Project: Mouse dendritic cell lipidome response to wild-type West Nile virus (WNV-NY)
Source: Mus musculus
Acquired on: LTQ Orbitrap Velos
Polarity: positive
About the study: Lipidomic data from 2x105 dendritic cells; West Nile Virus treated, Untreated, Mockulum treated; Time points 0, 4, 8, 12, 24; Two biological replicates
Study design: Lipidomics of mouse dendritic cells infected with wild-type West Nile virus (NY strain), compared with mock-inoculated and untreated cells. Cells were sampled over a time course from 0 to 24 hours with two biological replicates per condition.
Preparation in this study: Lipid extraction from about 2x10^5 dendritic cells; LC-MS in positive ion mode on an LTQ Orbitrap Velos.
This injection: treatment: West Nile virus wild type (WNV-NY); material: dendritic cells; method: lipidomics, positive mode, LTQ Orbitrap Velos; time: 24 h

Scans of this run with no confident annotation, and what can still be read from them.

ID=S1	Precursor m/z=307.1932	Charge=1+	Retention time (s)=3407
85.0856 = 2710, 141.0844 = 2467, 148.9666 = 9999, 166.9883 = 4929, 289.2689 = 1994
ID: Composition C18H27O4+; not identified further. This scan alone may not settle the call. Much of the strong signal is not assigned to this ion.

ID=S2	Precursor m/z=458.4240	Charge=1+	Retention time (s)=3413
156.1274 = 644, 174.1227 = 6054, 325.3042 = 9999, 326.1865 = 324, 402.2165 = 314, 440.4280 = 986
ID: Composition C27H56NO4+; not identified further. This scan alone may not settle the call. Much of the strong signal is not assigned to this ion.

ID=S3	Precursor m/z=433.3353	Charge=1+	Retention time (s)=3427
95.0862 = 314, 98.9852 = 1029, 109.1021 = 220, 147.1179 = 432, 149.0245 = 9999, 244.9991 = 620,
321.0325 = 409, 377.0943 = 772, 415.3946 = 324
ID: Ranked ion formulas (unconfirmed): C27H45O4+ (score 0.66, explains 47%). The first would be C27H44O4 as [M+H]+. If C27H45O4+: main product ions: 149.0245 C8H5O3+, 147.1179 C11H15+. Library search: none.

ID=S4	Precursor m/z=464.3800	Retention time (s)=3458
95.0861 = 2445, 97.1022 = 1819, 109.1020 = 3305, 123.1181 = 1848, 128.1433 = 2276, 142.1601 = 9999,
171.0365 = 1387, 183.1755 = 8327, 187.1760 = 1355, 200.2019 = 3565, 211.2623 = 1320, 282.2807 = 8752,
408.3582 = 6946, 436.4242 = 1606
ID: Low-mass fragments fit 142.1601 C9H20N+, 123.1181 C9H15+, 109.1020 C8H13+, 97.1022 C7H13+, 95.0861 C7H11+. Ranked ion formulas (unconfirmed): C25H54NO4S+ (score 0.16, explains 67%). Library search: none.

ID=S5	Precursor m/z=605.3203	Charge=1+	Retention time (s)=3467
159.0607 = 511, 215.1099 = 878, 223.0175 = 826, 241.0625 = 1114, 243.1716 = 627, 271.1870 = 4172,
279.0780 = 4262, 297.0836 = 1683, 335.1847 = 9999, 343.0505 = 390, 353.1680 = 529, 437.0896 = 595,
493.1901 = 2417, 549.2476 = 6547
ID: Composition C33H51O6P2+; not identified further. This scan alone may not settle the call.

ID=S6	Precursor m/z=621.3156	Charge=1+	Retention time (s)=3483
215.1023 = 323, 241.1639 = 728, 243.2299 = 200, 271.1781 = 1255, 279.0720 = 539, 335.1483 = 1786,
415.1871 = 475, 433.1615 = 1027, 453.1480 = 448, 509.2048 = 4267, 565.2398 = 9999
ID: Composition C33H51O7P2+; not identified further. This scan alone may not settle the call. Much of the strong signal is not assigned to this ion.

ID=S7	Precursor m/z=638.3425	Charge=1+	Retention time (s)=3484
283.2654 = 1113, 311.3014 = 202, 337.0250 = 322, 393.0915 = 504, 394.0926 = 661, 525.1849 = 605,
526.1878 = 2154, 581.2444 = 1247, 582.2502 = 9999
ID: Composition C33H54NO7P2+; not identified further. This ion alone may not settle the call. Much of the strong signal is not assigned to this ion.

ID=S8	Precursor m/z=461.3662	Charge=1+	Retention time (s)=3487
95.0867 = 798 <C7H11+>, 97.1015 = 570 <C7H13+>, 109.1018 = 751 <C8H13+>, 123.1181 = 599 <C9H15+>, 135.1183 = 456 <C10H15+>, 137.1339 = 568 <C10H17+>,
149.0244 = 9999 <C8H5O3+>, 167.0338 = 754, 222.7905 = 412, 283.0290 = 403, 407.2448 = 359, 443.3954 = 436,
443.4309 = 446, 447.2932 = 345
ID: Likely formula C29H48O4 ([M+H]+, ion C29H49O4+). (p = 0.88).
Possible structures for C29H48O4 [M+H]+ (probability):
- 1-O-decyl 2-O-undecyl benzene-1,2-dicarboxylate, CCCCCCCCCCCOC(=O)c1ccccc1C(=O)OCCCCCCCCCC 0.19
- 2-henicosoxycarbonylbenzoic acid, CCCCCCCCCCCCCCCCCCCCCOC(=O)c1ccccc1C(=O)O 0.07
- 1-O-decyl 2-O-(9-methyldecyl) benzene-1,2-dicarboxylate, CCCCCCCCCCOC(=O)c1ccccc1C(=O)OCCCCCCCCC(C)C 0.03
- not listed 0.71
